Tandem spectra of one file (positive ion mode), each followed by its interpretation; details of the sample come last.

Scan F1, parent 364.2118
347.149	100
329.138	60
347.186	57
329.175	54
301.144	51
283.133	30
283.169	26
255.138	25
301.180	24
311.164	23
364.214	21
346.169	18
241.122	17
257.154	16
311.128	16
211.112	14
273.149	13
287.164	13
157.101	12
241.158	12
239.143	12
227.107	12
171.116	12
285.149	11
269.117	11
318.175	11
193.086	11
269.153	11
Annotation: Precursor loses NH3 to 347.186, H2O + NH3 to 329.175, C3H9NO2 to 273.149. Likely formula C20H26O5 ([M+NH4]+, ion C20H30NO5+). Eluted at 7.0 min.

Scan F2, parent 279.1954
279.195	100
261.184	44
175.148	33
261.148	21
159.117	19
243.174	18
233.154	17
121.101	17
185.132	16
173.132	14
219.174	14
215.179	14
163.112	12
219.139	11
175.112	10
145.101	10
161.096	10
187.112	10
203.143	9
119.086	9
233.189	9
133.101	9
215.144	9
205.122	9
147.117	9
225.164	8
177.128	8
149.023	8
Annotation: Precursor loses 2 H2O to 243.174, C2H6O to 233.154, C2H4O2 to 219.174, CH2O2 + H2O to 215.179. Fragment formulas: 175.148 C13H19+, 159.117 C12H15+. Composition C17H27O3+; not identified further. Eluted at 7.9 min.

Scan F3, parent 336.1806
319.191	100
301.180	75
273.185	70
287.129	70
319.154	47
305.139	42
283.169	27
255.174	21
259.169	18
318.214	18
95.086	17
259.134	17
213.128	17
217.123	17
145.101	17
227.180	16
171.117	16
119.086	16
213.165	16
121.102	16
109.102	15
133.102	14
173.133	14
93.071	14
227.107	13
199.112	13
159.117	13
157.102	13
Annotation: Precursor loses NH3 to 319.154, CH5N to 305.139, C8H13NO5 to 133.102. Assigned ions: 319.154 C18H23O5+, 287.129 C17H19O4+. Likely formula C18H22O5 ([M+NH4]+, ion C18H26NO5+). Eluted at 9.7 min.

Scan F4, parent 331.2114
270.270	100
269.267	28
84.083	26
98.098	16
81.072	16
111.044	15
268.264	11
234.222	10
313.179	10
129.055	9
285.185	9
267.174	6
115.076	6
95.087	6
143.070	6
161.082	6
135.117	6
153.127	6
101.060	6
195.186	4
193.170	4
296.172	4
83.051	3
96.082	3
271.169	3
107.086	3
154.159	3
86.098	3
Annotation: Fragments with one fitting formula: 143.070 C7H11O3+, 135.117 C10H15+, 129.055 C6H9O3+, 115.076 C6H11O2+, 111.044 C6H7O2+. Formula: undetermined. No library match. Eluted at 9.7 min.

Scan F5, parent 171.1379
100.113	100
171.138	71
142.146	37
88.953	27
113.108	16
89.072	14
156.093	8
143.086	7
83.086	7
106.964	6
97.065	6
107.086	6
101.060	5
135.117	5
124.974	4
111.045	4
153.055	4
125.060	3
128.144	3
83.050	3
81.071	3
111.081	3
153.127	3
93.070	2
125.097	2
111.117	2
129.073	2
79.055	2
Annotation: Assigned ions: 107.086 C8H11+, 101.060 C5H9O2+, 97.065 C6H9O+, 83.086 C6H11+. Likely formula C10H18O2 ([M+H]+, ion C10H19O2+). Some main peaks are unassigned, so the spectrum may be mixed. Eluted at 8.7 min.

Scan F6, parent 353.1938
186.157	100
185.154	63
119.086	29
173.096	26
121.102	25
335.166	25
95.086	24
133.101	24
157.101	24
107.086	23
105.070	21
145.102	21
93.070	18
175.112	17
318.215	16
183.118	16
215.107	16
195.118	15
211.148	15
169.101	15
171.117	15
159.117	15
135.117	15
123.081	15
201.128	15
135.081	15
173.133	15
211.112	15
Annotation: Tentative composition C17H30NaO6+. This ion alone may not settle the call. Eluted at 9.7 min.

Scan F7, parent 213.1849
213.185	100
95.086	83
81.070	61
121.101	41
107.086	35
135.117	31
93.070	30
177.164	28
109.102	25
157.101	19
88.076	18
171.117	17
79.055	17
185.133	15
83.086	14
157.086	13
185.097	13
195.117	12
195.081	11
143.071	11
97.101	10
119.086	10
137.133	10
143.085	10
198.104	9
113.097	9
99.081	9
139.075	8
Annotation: Precursor loses 2 H2O to 177.164. Peaks explained: 135.117 C10H15+, 107.086 C8H11+, 95.086 C7H11+, 81.070 C6H9+. Likely formula C13H24O2 ([M+H]+, ion C13H25O2+). Eluted at 9.5 min.

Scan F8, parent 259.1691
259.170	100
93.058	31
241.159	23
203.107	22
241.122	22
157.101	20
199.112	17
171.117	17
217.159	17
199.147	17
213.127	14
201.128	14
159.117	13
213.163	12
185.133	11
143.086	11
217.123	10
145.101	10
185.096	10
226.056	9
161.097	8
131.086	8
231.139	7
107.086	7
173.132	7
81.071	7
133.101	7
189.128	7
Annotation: Precursor loses H2O to 241.159, C2H2O to 217.159, C2H6O to 213.127, C4H8 to 203.107. Peaks explained: 241.159 C17H21O+, 217.159 C15H21O+, 203.107 C13H15O2+, 199.112 C14H15O+, 171.117 C13H15+, 157.101 C12H13+. Composition C17H23O2+; not identified further. Eluted at 9.5 min.

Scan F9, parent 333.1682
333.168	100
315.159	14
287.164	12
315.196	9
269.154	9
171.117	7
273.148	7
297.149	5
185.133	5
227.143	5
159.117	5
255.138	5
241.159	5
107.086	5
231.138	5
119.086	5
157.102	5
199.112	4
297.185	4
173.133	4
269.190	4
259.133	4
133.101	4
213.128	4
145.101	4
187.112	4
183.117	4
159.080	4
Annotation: Precursor loses H2O to 315.159, CH2O2 to 287.164, CH2O2 + H2O to 269.154, C6H10O5 to 171.117. Fragments with one fitting formula: 173.133 C13H17+, 159.117 C12H15+, 157.102 C12H13+, 119.086 C9H11+, 107.086 C8H11+. Formula: undetermined. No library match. Eluted at 8.5 min.

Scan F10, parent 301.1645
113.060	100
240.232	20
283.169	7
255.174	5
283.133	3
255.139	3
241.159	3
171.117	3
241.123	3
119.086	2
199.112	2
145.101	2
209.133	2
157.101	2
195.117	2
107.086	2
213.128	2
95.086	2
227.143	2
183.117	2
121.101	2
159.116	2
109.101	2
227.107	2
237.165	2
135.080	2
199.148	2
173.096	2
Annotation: Fragments with one fitting formula: 113.060 C6H9O2+. Tentative formulas, best first: C15H25O6+ (score 0.52, explains 53%). If right, neutral C15H24O6, [M+H]+. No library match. Eluted at 9.4 min.

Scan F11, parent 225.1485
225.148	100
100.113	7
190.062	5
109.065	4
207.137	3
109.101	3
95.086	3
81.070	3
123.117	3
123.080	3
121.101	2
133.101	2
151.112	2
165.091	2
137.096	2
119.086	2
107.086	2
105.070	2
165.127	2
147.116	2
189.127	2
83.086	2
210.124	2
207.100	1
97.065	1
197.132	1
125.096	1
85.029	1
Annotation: Precursor loses H2O to 207.137, 2 H2O to 189.127, C2H4O2 to 165.127. Assigned ions: 109.101 C8H13+, 109.065 C7H9O+, 95.086 C7H11+, 81.070 C6H9+. Likely formula C13H20O3 ([M+H]+, ion C13H21O3+). Eluted at 8.5 min.
Possible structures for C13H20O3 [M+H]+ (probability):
- Methyl jasmonate, CCC=CCC1C(=O)CCC1CC(=O)OC: 13%
- not listed: 87%

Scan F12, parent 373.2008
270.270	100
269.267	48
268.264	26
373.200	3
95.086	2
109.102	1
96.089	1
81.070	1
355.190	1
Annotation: Tentative composition C22H29O5+. A better scan would help confirm this. Some main peaks are unassigned, so the spectrum may be mixed. Eluted at 9.6 min.

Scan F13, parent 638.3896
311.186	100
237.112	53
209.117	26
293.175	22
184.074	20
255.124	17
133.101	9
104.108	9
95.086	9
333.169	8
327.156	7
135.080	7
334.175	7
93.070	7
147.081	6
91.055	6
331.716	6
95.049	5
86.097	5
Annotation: Fragments with one fitting formula: 133.101 C10H13+, 104.108 C5H14NO+, 95.086 C7H11+, 95.049 C6H7O+, 93.070 C7H9+. Formula: undetermined. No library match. Eluted at 9.2 min.

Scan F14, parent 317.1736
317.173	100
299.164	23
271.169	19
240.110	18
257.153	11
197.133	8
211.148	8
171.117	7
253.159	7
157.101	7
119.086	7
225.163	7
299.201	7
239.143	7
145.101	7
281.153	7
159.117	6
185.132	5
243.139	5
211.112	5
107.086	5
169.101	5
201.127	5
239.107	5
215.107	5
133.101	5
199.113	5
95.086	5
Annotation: Precursor loses H2O to 299.164, CH2O2 to 271.169, C2H4O2 to 257.153, C6H10O4 to 171.117. Fragments with one fitting formula: 171.117 C13H15+, 159.117 C12H15+, 157.101 C12H13+, 145.101 C11H13+, 119.086 C9H11+. Formula: undetermined. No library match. Eluted at 9.2 min.

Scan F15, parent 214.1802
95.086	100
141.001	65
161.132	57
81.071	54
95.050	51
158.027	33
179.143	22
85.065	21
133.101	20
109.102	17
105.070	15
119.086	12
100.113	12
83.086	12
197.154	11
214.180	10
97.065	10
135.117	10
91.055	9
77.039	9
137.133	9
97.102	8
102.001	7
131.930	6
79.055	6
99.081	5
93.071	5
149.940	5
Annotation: Precursor loses NH3 to 197.154, H2O + NH3 to 179.143. Likely formula C12H23NO2 ([M+H]+, ion C12H24NO2+). Eluted at 8.6 min.

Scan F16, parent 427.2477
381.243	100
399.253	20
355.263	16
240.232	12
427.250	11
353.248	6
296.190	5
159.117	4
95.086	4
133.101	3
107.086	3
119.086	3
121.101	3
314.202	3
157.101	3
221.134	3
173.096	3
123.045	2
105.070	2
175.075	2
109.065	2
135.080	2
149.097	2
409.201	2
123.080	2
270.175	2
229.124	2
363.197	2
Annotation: Precursor loses CO to 399.253, CH2O2 to 381.243. Tentative composition C26H35O5+. A better scan would help confirm this. Eluted at 8.6 min.

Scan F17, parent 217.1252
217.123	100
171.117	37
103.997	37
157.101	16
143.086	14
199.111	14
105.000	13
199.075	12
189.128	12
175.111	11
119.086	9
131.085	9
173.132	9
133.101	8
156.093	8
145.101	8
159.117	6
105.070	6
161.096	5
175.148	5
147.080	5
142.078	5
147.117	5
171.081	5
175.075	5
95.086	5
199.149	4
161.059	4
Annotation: Fragments with one fitting formula: 95.086 C7H11+. Formula: undetermined. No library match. Eluted at 9.4 min.

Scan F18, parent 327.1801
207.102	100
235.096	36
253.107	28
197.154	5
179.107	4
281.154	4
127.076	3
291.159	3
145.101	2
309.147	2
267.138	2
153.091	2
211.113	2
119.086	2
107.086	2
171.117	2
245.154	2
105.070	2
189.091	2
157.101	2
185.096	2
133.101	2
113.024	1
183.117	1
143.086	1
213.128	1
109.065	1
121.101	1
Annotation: Likely formula C17H26O6 ([M+H]+, ion C17H27O6+). Eluted at 8.8 min.

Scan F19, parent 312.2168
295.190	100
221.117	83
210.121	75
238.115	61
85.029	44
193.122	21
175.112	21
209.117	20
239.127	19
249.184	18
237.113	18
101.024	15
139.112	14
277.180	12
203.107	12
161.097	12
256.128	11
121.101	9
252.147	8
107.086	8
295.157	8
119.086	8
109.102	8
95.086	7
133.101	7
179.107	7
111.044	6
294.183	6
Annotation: Precursor loses NH3 to 295.190, H2O + NH3 to 277.180. Main product ions: 295.190 C17H27O4+, 209.117 C12H17O3+, 193.122 C12H17O2+, 85.029 C4H5O2+. Likely formula C17H26O4 ([M+NH4]+, ion C17H30NO4+). Eluted at 9.6 min.

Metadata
Source given for the study: environmental samples
Instrument: Q Exactive
Preparation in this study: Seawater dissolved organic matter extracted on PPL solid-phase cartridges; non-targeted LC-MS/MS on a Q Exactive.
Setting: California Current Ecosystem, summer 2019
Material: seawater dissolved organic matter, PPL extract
Extract: PPL solid-phase extraction
Title: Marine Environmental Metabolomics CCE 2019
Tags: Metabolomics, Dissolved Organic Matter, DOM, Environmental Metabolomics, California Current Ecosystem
